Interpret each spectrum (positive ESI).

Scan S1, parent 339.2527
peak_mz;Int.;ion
145.100;0.04;C11H13+ loss of C9H22O4
147.116;0.04;C11H15+ loss of C9H20O4
149.096;0.04;
149.132;0.04;
151.111;0.05;C10H15O+ loss of C10H20O3
152.060;0.23;
153.068;0.07;
165.071;0.09;
165.127;0.04;C11H17O+ loss of C9H18O3
166.076;0.07;
167.085;0.11;C13H11+ loss of C7H24O4
177.126;0.04;
205.158;0.03;
215.025;0.04;
221.153;0.08;C14H21O2+ loss of C6H14O2
223.171;0.04;
228.093;0.13;
229.040;0.09;
233.035;0.05;
247.051;0.22;
251.045;0.05;
251.163;0.04;
265.062;0.17;
275.235;0.04;C19H31O+ loss of CH2O2 + H2O
296.293;0.04;
303.231;0.10;C20H31O2+ loss of 2 H2O
321.242;1.00;C20H33O3+ loss of H2O
322.245;0.18;
337.202;0.04;
Assignment: C20H35O4+; most likely C20H34O4 as [M+H]+. No structure assigned. Retention time: 162 s.
Candidates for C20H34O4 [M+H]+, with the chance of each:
- 3-(1-hydroxydodecylidene)-6-propyloxane-2,4-dione, CCCCCCCCCCCC(O)=C1C(=O)CC(CCC)OC1=O (0.11)
- other (0.89)

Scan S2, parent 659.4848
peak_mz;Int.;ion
223.131;0.06;
321.240;0.86;C18H34NaO3+
322.244;0.17;
355.214;0.04;
359.220;0.29;
360.222;0.06;
361.235;1.00;
362.238;0.21;
363.076;0.18;
363.249;0.11;C20H36NaO4+
364.080;0.03;
365.229;0.10;C19H34NaO5+
Assignment: Best ion formula, uncertain: C38H68NaO7+. Retention time: 168 s.

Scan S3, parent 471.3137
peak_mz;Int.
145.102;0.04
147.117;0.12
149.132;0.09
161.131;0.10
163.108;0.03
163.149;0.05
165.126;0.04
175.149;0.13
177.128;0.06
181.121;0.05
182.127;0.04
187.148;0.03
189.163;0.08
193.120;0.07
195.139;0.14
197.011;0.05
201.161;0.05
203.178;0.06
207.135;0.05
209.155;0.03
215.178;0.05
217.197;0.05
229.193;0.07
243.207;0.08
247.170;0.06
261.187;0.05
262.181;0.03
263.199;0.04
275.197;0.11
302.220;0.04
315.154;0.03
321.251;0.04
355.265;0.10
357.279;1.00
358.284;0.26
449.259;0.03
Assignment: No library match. No formula scored well. Small ions: 147.117 C11H15+. Retention time: 86 s.

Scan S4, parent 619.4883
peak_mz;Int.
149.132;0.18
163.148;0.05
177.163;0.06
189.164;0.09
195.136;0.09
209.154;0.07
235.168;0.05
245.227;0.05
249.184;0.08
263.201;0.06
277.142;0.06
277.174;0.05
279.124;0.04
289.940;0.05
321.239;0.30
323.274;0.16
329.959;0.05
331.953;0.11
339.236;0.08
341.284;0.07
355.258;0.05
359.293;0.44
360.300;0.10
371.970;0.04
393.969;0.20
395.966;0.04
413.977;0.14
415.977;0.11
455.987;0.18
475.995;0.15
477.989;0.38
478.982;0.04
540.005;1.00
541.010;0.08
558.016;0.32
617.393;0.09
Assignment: Best ion formula, uncertain: C36H68NaO6+. A better scan would help confirm this. Some main peaks are unassigned, so the spectrum may be mixed. Retention time: 172 s.

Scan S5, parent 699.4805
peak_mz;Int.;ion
305.249;0.04;
349.199;0.03;
359.220;1.00;
360.223;0.31;
361.232;0.12;
363.250;0.90;C20H36NaO4+
364.254;0.14;
377.226;0.05;C29H29+
Assignment: Best ion formula, uncertain: C40H68NaO8+. Retention time: 139 s.

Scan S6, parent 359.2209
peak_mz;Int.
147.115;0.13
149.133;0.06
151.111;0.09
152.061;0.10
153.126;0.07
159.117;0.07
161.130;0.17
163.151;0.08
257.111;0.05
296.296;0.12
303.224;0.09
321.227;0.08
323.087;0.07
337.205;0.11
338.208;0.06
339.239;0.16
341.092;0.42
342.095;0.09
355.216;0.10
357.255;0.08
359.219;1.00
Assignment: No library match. No formula scored well. Small ions: 159.117 C12H15+, 151.111 C10H15O+. Retention time: 156 s.

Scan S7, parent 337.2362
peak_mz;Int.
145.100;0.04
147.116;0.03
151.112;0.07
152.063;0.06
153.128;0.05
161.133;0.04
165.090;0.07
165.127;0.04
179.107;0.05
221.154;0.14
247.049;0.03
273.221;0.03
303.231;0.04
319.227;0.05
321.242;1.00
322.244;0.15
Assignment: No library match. Formula candidates: C20H33O4+ (score 0.83, explains 64%). Top candidate: [M+H]+ of C20H32O4. Under C20H33O4+: assigned ions: 319.227 C20H31O3+, 221.154 C14H21O2+, 179.107 C11H15O2+, 165.127 C11H17O+, 165.090 C10H13O2+, 153.128 C10H17O+, 151.112 C10H15O+. Retention time: 168 s.

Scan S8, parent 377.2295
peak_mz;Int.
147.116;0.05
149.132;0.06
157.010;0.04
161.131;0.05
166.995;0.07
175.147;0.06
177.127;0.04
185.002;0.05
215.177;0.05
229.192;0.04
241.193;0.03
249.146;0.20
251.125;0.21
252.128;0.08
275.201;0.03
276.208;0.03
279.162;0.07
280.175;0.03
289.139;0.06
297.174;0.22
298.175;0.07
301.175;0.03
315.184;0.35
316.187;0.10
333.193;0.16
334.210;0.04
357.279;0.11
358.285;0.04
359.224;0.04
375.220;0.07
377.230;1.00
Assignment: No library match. No formula scored well. Small ions: 147.116 C11H15+. Retention time: 115 s.

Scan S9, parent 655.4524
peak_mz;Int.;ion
149.130;0.03;
205.193;0.03;
263.161;1.00;C14H24NaO3+
264.164;0.21;
297.134;0.04;
357.277;0.17;
358.285;0.19;C24H38O2+•
359.288;0.04;
383.205;0.07;
413.266;0.03;
Assignment: C38H64NaO7+; most likely C38H64O7 as [M+Na]+. No structure assigned. This ion alone may not settle the call. Retention time: 90 s.

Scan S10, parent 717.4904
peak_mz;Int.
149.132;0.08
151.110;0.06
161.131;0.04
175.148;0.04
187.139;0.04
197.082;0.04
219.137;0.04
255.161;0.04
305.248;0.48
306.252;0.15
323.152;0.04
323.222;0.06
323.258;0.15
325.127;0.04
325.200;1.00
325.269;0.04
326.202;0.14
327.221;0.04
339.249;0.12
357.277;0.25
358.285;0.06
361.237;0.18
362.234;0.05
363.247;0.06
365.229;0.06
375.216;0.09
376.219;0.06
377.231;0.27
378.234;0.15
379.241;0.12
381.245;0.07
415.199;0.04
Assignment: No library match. Formula candidates: C37H69N2O11+ (score 0.09, explains 97%). Retention time: 105 s.

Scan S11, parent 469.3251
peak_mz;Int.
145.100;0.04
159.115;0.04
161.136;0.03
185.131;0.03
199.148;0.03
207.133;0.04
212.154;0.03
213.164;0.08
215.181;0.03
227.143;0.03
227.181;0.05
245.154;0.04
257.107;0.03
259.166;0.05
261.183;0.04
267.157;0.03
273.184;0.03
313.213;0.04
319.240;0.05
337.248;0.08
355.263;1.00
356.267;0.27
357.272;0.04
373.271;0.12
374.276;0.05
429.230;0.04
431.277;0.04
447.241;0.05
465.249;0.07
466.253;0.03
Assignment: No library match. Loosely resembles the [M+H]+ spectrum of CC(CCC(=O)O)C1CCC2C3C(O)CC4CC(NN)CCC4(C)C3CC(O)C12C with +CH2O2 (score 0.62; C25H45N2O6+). No formula scored well. Retention time: 36 s.

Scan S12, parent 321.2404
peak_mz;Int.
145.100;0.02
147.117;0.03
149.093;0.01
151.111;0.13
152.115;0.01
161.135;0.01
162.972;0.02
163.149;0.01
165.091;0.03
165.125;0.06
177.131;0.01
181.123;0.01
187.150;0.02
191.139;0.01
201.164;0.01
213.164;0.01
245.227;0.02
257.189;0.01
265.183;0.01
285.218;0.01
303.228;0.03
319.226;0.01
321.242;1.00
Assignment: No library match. Formula candidates: C18H34NaO3+ (score 0.16, explains 58%). Small ions: 151.111 C10H15O+. Retention time: 170 s.

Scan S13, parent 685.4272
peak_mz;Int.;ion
277.140;1.00;C14H22NaO4+
278.145;0.16;
279.157;0.12;
281.172;0.04;
355.265;0.22;
356.266;0.09;
373.271;0.10;C22H38NaO3+
431.277;0.30;
432.285;0.09;
465.256;0.04;
Assignment: Best ion formula, uncertain: C38H62NaO9+. Retention time: 41 s.

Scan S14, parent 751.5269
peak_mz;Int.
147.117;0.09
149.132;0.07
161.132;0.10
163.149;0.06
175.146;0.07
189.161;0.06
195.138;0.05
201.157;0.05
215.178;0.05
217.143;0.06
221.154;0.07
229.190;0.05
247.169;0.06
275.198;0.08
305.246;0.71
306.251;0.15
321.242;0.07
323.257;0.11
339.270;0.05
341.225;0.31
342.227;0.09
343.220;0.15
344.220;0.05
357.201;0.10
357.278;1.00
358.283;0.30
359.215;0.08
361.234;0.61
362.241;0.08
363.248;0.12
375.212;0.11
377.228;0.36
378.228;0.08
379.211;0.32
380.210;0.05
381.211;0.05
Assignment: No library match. No formula scored well. Small ions: 147.117 C11H15+. Retention time: 107 s.

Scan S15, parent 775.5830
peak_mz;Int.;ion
361.235;0.06;
362.240;0.04;
399.286;1.00;C24H40NaO3+
400.291;0.27;
401.294;0.04;
437.324;0.40;
438.328;0.08;
439.266;0.10;
Assignment: Best ion formula, uncertain: C48H80NaO6+. Retention time: 177 s.

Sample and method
Instrument: maXis
Run type: standard
Material: synthetic acyl ester mixture with fatty acid C20:2
Method: LC-MS/MS, maXis Q-ToF, positive mode
Data set: Synthetic mixtures of acyl esters
Accession: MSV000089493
